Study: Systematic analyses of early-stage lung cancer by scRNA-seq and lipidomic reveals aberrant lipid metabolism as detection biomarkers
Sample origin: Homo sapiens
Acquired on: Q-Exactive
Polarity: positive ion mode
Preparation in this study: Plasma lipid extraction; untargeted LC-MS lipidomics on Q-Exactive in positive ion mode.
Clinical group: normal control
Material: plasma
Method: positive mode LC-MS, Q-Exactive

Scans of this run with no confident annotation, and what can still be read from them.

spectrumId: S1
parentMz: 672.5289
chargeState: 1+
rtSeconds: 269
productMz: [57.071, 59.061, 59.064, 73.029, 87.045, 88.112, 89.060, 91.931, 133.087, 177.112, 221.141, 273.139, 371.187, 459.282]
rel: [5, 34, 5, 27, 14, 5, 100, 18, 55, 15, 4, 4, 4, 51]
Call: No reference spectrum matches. Formula: undetermined. Low-mass fragments fit 89.060 C4H9O2+, 73.029 C3H5O2+, 59.061 C2H7N2+.

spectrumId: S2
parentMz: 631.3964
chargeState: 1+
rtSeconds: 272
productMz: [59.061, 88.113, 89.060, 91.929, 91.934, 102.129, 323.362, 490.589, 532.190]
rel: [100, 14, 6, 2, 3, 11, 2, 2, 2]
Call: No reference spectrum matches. Formula: undetermined. Low-mass fragments fit 102.129 C6H16N+, 88.113 C5H14N+, 59.061 C2H7N2+.

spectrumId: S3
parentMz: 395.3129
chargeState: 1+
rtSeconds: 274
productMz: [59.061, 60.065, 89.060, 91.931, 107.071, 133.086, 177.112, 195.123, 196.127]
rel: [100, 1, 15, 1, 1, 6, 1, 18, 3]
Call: Tentative composition C19H43N2O6+. This ion alone may not settle the call. Estimated probability 0.65.
